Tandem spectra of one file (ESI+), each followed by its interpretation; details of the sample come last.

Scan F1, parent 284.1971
	284.1971 67 C14H26N3O3+ precursor
	266.1867 96 C14H24N3O2+ (H2O lost)
	248.1759 8 C14H22N3O+ (2 H2O lost)
	153.0413 5
	152.0571 100
	142.0979 27 C6H12N3O+
	125.0712 37 C6H9N2O+
	124.0872 35 C6H10N3+
	107.0606 24 C6H7N2+
	95.0606 14 C5H7N2+
	81.0451 43 C4H5N2+
Annotation?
Ion C14H26N3O3+, likely [M+H]+ of C14H25N3O3; structure open. This scan alone may not settle the call. Confidence 0.88. Observed at 1.3 min.

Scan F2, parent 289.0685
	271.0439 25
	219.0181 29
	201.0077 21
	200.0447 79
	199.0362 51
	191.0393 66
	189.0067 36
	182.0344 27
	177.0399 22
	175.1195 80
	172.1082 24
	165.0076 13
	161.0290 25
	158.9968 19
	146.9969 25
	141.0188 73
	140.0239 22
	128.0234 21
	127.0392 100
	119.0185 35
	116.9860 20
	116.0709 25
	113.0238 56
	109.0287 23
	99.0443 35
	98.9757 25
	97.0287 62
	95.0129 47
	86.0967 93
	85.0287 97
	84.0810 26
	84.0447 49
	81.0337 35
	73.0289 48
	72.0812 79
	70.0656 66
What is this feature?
Small ions: 172.1082 C7H14N3O2+, 141.0188 C6H5O4+, 127.0392 C6H7O3+, 116.0709 C5H10NO2+, 113.0238 C5H5O3+, 109.0287 C6H5O2+, 99.0443 C5H7O2+, 97.0287 C5H5O2+, 95.0129 C5H3O2+, 86.0967 C5H12N+, 85.0287 C4H5O2+, 84.0810 C5H10N+, 84.0447 C4H6NO+, 81.0337 C5H5O+, 73.0289 C3H5O2+, 72.0812 C4H10N+, 70.0656 C4H8N+. Observed at 1.3 min.

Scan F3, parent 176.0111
	176.0112 25 C7H7KNO2+ precursor
	159.0655 6
	158.0815 22
	141.0548 23
	140.0708 62
	132.0213 100 C6H7KN+ (CO2 lost)
	123.0443 10 C7H7O2+ (KN lost)
	122.0603 8
	116.0708 12
	113.0600 6
	112.0760 7
	111.0443 5 C6H7O2+ (CKN lost)
	98.0603 15
	97.0286 32 C5H5O2+ (C2H2KN lost)
	95.0493 23 C6H7O+ (CKNO lost)
	94.0653 10
	84.0810 6
	81.0338 7 C5H5O+ (C2H2KNO lost)
	79.0545 5 C6H7+ (CKNO2 lost)
	70.0655 18
Annotation?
Tentative composition C7H7KNO2+. This ion alone may not settle the call. Confidence 0.64. Observed at 1.3 min.

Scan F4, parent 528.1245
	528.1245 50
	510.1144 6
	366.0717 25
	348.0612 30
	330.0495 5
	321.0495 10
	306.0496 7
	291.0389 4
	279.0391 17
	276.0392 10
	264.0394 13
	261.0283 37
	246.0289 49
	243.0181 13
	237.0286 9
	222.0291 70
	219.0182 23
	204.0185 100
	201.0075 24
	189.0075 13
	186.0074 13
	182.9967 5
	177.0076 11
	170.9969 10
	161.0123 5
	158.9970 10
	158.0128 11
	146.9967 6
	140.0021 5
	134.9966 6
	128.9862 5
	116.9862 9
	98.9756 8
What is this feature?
Formula candidates: C20H28NNaO12P+ (score 0.18, explains 100%); C15H32NO15P2+ (score 0.17, explains 100%). Mass differences fit C6H10O5 to 366.0717, C6H12O6 to 348.0612, C12H20O10 to 204.0185. Observed at 1.3 min.

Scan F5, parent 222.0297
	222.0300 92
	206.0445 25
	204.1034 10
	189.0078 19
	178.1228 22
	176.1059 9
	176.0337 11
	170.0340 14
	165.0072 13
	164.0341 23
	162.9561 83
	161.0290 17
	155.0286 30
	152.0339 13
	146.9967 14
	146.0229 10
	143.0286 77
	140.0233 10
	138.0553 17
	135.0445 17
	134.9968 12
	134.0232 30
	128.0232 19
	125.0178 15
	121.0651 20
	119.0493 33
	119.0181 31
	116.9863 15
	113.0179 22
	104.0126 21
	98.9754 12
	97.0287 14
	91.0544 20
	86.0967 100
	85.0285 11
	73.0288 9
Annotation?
Tentative composition C5H14KNO4P+. This scan alone may not settle the call. Observed at 1.3 min.

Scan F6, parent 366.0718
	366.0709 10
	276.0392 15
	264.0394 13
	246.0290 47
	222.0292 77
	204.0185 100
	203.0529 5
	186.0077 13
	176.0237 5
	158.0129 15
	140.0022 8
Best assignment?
Reads as metal adduct ion. Confidence 0.74. Observed at 1.3 min.

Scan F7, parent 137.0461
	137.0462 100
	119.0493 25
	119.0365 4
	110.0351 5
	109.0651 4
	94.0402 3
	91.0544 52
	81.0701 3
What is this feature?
Composition C5H5N4O+; not identified further. Observed at 1.4 min.

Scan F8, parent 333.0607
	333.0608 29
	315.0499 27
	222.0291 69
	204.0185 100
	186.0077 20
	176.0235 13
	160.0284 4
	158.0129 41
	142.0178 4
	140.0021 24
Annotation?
Reads as metal adduct ion. Confidence 0.72. Observed at 1.4 min.

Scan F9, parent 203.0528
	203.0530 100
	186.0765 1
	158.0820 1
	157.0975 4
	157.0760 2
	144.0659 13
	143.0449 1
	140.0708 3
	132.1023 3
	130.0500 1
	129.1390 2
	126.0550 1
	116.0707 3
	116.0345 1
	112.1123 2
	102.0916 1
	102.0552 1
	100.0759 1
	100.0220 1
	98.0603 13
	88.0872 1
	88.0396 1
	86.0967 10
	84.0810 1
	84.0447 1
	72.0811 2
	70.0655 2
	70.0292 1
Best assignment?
Small ions: 157.0760 C10H9N2+, 130.0500 C5H8NO3+, 98.0603 C5H8NO+, 84.0447 C4H6NO+, 70.0292 C3H4NO+. Observed at 1.4 min.

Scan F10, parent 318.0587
	318.0580 100 C10H17KNO8+ precursor
	300.0774 4
	300.0475 33 C10H15KNO7+ (H2O lost)
	269.3065 4
	246.0137 20
	238.1182 8
	228.0039 6
	222.0299 5 C9H11KO4+•
	217.1291 4
	204.0182 5 C9H9KO3+•
	200.0084 5
	190.0978 25
	185.0930 4
	182.9825 5
	160.8844 3
	158.9816 3
	156.0775 6
	148.9978 13
	140.9829 3
	130.9869 6
	130.0862 4 C6H12NO2+
	129.1030 6
	116.0705 7 C5H10NO2+
	111.0445 4 C6H7O2+
	110.0716 14
	102.0556 4 C4H8NO2+
	99.9683 4
	95.0605 22
	88.0394 7 C3H6NO2+
	86.0968 6 C5H12N+
	84.0808 30 C5H10N+
	84.0446 5 C4H6NO+
	81.0337 9 C5H5O+
	72.0813 14 C4H10N+
	70.0655 14 C4H8N+
What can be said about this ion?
Ion C10H17KNO8+, likely [M+K]+ of C10H17NO8; structure open. This ion alone may not settle the call. Confidence 0.88. Observed at 1.4 min.

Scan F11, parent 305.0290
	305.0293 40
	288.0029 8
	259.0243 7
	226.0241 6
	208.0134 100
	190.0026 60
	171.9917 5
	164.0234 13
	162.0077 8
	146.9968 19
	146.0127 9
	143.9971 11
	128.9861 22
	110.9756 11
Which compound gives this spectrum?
Reads as metal adduct ion. Confidence 0.67. Observed at 1.4 min.

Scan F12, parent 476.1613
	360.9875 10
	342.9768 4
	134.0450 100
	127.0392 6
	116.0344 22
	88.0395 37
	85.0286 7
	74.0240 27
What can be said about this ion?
Formula candidates: C29H22N3O4+ (score 0.11, explains 73%). Small ions: 127.0392 C6H7O3+, 116.0344 C4H6NO3+, 88.0395 C3H6NO2+, 85.0286 C4H5O2+, 74.0240 C2H4NO2+. Observed at 1.4 min.

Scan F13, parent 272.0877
	272.0882 26 C10H14N3O6+ precursor
	254.0780 11 C10H12N3O5+ (H2O lost)
	226.0829 23 C9H12N3O4+ (CH2O2 lost)
	208.0722 6 C9H10N3O3+ (CH2O2 + H2O lost)
	156.0772 31 C6H10N3O2+
	111.0555 7 C5H7N2O+
	110.0715 100 C5H8N3+
	95.0605 4 C5H7N2+
Best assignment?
Tentatively O=C(CC(O)C(=O)O)NC(Cc1cnc[nH]1)C(=O)O or a related isomer (C10H13N3O6, [M+H]+). Confidence 0.53. Observed at 1.5 min.
Candidates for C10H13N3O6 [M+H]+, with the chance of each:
O=C(CC(O)C(=O)O)NC(Cc1cnc[nH]1)C(=O)O (36%)
O=C(O)CC(O)C(=O)NC(Cc1cnc[nH]1)C(=O)O (in silico) (10%)
something else (54%)

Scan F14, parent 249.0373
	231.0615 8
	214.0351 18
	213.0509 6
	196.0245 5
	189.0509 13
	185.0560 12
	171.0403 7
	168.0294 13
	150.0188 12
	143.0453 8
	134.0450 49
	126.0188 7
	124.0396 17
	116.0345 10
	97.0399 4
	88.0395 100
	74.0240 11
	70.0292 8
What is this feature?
Tentative composition C10H10NaO6+. This ion alone may not settle the call. Some main peaks are unassigned, so the spectrum may be mixed. Observed at 1.5 min.

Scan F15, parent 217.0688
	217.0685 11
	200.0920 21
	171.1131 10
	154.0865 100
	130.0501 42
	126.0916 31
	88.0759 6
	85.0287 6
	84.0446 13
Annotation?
Tentative composition C7H14NaO6+. This scan alone may not settle the call. Some main peaks are unassigned, so the spectrum may be mixed. Observed at 1.5 min.

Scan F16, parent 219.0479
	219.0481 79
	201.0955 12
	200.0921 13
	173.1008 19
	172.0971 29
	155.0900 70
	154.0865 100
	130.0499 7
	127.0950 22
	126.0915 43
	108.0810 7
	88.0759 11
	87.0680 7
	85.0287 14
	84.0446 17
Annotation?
Tentative composition C6H12NaO7+. This spectrum alone may not be enough to confirm it. Some main peaks are unassigned, so the spectrum may be mixed. Observed at 1.5 min.

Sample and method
Organism: Solanum lycopersicum
MS platform: Q Exactive
Preparation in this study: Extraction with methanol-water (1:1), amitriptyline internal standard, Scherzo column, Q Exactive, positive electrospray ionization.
Run details: method: Scherzo column, positive ESI, Q Exactive; extract: methanol-water (1:1); material: Core
Dataset: Tomato Endophyte Positive Mode
MassIVE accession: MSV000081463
